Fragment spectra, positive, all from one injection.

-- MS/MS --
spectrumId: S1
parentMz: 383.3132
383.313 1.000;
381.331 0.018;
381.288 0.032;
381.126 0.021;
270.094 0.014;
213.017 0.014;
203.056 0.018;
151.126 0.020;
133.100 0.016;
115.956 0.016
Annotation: Tentative composition C23H43O4+. A better scan would help confirm this. Retention time: 5.2 min.

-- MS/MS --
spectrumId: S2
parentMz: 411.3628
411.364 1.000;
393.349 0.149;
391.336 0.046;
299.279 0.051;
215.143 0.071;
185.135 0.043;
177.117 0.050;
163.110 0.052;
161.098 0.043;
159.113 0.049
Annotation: Tentative composition C29H47O+. Retention time: 5.3 min.

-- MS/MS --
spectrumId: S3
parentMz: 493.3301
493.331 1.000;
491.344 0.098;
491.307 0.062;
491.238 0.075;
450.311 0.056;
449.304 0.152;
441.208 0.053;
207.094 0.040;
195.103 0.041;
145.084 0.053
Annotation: Tentative composition C30H46NaO4+. This ion alone may not settle the call. Retention time: 5.3 min.

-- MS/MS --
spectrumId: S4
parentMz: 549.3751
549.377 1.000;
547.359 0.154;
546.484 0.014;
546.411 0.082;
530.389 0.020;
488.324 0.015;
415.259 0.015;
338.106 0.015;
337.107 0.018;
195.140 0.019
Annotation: Tentative composition C32H53O7+. A better scan would help confirm this. Retention time: 5.3 min.

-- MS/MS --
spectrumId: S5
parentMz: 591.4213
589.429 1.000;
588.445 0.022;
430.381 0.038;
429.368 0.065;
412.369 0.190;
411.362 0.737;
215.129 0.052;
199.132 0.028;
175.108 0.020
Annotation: C35H59O7+; most likely C35H58O7 as [M+H]+. No structure assigned. Retention time: 5.3 min.

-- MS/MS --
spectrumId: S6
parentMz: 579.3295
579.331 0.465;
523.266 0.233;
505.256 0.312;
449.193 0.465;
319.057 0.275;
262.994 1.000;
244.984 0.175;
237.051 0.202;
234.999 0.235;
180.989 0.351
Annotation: Tentative composition C28H52O10P+. Retention time: 5.3 min.
Assigned peaks: m/z 579.331 precursor; m/z 523.266 C24H44O10P+; m/z 505.256 C24H42O9P+; m/z 449.193 C20H34O9P+; m/z 244.984 C8H6O7P+; m/z 234.999 C7H8O7P+; m/z 180.989 C4H6O6P+

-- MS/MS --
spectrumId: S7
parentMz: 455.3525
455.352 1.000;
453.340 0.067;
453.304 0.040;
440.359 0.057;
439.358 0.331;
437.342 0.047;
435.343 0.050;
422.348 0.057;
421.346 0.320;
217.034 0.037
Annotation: Tentative composition C30H47O3+. A better scan would help confirm this. Retention time: 5.3 min.

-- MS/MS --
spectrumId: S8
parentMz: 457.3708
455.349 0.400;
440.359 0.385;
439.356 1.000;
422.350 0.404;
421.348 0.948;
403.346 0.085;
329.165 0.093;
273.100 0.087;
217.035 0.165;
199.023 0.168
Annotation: Composition C30H49O3+; not identified further. A better scan would help confirm this. Retention time: 5.3 min.
Assigned peaks: m/z 439.356 C30H47O2+; m/z 421.348 C30H45O+

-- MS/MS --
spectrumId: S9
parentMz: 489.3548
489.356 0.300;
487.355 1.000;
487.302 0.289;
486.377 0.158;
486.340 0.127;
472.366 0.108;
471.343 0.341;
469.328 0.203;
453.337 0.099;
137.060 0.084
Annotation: Tentative composition C30H49O5+. A better scan would help confirm this. Much of the strong signal is not assigned to this ion. Retention time: 5.3 min.

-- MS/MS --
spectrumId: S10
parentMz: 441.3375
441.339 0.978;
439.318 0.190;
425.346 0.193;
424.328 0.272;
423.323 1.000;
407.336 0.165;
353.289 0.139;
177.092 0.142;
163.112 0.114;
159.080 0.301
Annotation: Tentative composition C29H45O3+. Retention time: 5.4 min.

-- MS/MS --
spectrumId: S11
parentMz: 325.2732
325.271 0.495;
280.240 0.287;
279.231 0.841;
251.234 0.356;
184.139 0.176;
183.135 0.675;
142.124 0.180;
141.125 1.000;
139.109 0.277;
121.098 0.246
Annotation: Composition C20H37O3+; not identified further. Much of the strong signal is not assigned to this ion. Retention time: 5.4 min.

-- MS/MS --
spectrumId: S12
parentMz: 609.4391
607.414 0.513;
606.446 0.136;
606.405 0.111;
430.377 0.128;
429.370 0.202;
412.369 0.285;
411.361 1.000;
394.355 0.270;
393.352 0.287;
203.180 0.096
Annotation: Tentative composition C35H61O8+. A better scan would help confirm this. Retention time: 5.4 min.
Assigned peaks: m/z 429.370 C29H49O2+; m/z 411.361 C29H47O+; m/z 203.180 C15H23+

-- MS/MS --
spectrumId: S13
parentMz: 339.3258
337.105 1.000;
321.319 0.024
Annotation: Composition C22H43O2+; not identified further. A better scan would help confirm this. Much of the strong signal is not assigned to this ion. Retention time: 5.4 min.

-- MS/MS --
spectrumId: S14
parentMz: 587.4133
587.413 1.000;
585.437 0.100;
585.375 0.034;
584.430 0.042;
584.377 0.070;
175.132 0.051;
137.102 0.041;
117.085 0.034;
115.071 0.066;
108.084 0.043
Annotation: Tentative composition C30H60NaO9+. A better scan would help confirm this. Retention time: 5.4 min.

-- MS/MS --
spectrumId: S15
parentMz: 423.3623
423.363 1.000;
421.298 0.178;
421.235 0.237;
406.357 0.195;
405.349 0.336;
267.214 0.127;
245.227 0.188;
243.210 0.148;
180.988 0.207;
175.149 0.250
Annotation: Tentative composition C30H47O+. Retention time: 5.5 min.

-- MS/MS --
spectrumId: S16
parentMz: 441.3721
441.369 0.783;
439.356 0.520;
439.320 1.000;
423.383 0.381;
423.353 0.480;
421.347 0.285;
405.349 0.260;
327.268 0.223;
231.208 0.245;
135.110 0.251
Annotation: Tentative composition C30H49O2+. Retention time: 5.5 min.

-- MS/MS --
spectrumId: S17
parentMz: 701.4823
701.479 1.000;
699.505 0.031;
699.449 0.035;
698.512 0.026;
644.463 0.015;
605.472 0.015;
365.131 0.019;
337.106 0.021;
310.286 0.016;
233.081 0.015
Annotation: Tentative composition C36H70NaO11+. A better scan would help confirm this. Retention time: 5.5 min.

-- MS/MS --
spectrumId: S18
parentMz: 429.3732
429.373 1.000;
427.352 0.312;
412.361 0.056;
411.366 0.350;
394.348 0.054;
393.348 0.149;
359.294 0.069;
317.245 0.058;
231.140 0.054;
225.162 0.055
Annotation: Tentative composition C29H49O2+. Retention time: 5.5 min.

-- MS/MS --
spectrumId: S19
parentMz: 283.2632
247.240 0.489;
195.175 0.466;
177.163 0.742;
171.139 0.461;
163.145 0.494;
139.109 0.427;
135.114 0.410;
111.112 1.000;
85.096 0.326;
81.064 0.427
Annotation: Composition C18H35O2+; not identified further. Much of the strong signal is not assigned to this ion. Retention time: 5.5 min.

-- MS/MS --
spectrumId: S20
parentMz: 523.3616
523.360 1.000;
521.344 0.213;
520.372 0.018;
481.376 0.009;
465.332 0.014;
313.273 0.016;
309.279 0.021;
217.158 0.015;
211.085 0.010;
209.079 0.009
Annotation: Tentative composition C28H52NaO7+. A better scan would help confirm this. Retention time: 5.5 min.

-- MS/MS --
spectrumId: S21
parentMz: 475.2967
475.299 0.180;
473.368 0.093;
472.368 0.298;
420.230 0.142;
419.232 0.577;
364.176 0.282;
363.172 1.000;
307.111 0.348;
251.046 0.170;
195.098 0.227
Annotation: Tentatively bis(2,4-ditert-butylphenyl) hydrogen phosphate, CC(C)(C)c1ccc(OP(=O)(O)Oc2ccc(C(C)(C)C)cc2C(C)(C)C)c(C(C)(C)C)c1 (C28H43O4P, [M+H]+). Retention time: 5.5 min.
Assigned peaks: m/z 475.299 precursor; m/z 419.232 C24H36O4P+; m/z 363.172 C20H28O4P+; m/z 307.111 C16H20O4P+
Candidates for C28H43O4P [M+H]+, with the chance of each: bis(2,4-ditert-butylphenyl) hydrogen phosphate, CC(C)(C)c1ccc(OP(=O)(O)Oc2ccc(C(C)(C)C)cc2C(C)(C)C)c(C(C)(C)C)c1, p=57%; bis(3,5-ditert-butylphenyl) hydrogen phosphate, CC(C)(C)c1cc(OP(=O)(O)Oc2cc(C(C)(C)C)cc(C(C)(C)C)c2)cc(C(C)(C)C)c1, p=4%; something else, p=39%

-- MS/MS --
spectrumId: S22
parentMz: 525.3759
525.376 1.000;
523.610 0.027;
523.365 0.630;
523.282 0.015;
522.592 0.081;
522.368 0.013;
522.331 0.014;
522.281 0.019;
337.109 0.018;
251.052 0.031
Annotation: Tentative composition C28H54NaO7+. A better scan would help confirm this. Retention time: 5.5 min.

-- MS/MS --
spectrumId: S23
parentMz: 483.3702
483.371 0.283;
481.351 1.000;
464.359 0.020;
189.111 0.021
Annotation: Candidate ion formulas, none certain: C28H51O6+, score 0.16. Retention time: 5.5 min.

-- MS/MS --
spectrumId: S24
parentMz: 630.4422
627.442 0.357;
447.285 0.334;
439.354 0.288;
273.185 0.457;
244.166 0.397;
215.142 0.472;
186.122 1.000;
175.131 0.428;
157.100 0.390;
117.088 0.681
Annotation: Tentative composition C36H60N3O6+. This spectrum alone may not be enough to confirm it. Retention time: 5.6 min.
Assigned peaks: m/z 447.285 C25H39N2O5+; m/z 273.185 C18H25O2+; m/z 215.142 C15H19O+; m/z 186.122 C8H16N3O2+; m/z 157.100 C12H13+

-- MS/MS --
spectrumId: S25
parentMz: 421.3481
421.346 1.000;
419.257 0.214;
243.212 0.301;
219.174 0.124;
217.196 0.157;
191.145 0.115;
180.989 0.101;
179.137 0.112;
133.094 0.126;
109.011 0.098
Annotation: Tentative composition C30H45O+. A better scan would help confirm this. Retention time: 5.6 min.

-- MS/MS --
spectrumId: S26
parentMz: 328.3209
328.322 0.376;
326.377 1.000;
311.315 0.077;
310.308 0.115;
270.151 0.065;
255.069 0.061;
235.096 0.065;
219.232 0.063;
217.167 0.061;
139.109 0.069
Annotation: Tentative composition C20H42NO2+. Much of the strong signal is not assigned to this ion. Retention time: 5.6 min.

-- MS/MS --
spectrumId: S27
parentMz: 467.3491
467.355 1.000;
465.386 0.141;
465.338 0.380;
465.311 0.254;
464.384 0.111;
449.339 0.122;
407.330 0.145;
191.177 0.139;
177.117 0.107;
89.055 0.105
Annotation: Tentative composition C31H47O3+. A better scan would help confirm this. Retention time: 5.6 min.

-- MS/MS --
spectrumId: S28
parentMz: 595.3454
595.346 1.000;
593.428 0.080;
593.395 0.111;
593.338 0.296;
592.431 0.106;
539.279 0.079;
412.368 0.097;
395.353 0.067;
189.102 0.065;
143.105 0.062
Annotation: Tentative composition C30H52NaO10+. This ion alone may not settle the call. Retention time: 5.6 min.

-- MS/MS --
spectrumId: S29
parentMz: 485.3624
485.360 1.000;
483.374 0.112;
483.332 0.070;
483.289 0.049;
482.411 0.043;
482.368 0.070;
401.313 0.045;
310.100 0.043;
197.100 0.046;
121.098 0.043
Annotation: Tentative composition C29H50NaO4+. This ion alone may not settle the call. Retention time: 5.6 min.

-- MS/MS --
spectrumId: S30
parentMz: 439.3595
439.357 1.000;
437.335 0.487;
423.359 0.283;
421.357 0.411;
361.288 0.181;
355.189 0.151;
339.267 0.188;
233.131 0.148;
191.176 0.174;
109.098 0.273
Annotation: Tentative composition C30H47O2+. A better scan would help confirm this. Much of the strong signal is not assigned to this ion. Retention time: 5.6 min.

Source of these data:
Organism or sample type: Homo sapiens
Instrument: maXis
Clinical group: healthy
Material: skin
Data set: DrugMetabolism
Keywords: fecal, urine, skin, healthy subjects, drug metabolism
